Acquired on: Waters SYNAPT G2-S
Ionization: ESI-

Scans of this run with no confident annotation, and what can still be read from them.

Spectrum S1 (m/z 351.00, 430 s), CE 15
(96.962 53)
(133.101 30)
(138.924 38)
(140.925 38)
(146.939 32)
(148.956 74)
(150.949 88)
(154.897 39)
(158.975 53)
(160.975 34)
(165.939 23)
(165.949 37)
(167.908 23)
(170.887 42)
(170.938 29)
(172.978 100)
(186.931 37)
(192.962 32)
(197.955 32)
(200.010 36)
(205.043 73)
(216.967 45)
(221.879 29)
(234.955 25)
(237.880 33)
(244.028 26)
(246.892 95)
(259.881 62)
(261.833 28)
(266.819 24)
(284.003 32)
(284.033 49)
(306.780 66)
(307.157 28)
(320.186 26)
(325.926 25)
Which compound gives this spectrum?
No annotation.

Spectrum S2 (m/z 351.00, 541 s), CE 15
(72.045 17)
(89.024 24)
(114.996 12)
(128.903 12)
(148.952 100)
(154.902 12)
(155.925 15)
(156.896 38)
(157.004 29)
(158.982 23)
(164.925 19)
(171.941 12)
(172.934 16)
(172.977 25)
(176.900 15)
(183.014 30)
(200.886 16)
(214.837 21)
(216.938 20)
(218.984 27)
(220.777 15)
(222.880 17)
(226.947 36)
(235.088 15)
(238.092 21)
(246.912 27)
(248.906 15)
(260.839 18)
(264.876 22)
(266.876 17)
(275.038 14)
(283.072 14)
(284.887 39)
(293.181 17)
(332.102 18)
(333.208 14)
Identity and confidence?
Unknown.

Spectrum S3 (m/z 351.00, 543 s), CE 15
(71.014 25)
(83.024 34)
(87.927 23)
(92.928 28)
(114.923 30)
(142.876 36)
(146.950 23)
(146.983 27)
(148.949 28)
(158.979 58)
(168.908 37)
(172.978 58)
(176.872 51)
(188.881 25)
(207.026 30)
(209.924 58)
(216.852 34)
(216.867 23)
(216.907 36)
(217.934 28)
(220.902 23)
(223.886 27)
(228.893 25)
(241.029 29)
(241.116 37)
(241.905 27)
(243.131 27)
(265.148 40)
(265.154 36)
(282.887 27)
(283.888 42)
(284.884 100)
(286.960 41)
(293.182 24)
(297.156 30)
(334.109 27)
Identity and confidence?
No confident match or formula.

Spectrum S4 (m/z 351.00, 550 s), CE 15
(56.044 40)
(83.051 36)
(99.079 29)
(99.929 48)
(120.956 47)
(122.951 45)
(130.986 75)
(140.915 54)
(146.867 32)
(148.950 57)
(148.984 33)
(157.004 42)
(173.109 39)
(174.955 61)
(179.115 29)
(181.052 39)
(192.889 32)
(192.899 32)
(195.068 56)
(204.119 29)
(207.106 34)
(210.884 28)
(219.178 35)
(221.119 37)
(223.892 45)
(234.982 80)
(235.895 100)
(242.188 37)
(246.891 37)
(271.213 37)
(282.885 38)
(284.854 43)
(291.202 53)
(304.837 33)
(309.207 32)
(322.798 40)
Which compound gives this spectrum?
Not annotated.

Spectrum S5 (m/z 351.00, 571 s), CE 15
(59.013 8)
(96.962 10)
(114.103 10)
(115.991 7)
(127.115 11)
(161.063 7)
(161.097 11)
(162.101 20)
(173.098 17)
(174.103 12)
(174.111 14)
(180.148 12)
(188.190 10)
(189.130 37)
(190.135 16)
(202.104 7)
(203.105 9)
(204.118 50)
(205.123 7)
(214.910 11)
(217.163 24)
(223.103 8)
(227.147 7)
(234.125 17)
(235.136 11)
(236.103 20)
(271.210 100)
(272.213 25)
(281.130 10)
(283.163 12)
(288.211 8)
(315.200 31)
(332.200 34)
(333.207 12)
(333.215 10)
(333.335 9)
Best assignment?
No confident match or formula.

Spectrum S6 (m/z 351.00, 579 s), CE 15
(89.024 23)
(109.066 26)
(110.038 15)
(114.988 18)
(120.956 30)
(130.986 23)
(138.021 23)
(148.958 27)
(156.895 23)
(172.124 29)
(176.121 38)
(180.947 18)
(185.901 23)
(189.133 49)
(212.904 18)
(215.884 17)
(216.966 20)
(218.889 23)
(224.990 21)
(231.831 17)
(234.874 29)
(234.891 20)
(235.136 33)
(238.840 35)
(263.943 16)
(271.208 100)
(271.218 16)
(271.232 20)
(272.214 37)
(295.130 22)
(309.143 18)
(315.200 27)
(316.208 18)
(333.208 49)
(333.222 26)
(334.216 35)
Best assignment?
Not annotated.

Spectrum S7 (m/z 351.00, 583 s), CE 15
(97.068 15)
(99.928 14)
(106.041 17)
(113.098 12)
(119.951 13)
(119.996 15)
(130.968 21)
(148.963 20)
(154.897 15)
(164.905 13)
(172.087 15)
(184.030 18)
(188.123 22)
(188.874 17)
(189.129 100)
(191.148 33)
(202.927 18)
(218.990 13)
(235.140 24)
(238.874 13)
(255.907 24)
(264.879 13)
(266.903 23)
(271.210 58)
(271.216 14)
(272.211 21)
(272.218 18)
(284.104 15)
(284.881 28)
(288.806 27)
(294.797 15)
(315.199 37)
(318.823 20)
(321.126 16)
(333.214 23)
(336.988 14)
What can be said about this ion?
Unknown.

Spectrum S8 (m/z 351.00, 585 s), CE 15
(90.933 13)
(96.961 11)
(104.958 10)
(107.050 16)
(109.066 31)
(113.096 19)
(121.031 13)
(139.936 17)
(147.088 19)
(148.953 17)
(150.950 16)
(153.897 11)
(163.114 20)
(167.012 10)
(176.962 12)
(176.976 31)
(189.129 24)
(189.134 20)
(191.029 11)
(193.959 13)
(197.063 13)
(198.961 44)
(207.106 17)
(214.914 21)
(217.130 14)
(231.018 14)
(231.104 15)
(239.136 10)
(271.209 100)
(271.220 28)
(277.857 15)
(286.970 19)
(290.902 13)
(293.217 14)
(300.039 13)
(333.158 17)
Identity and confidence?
No confident match or formula.
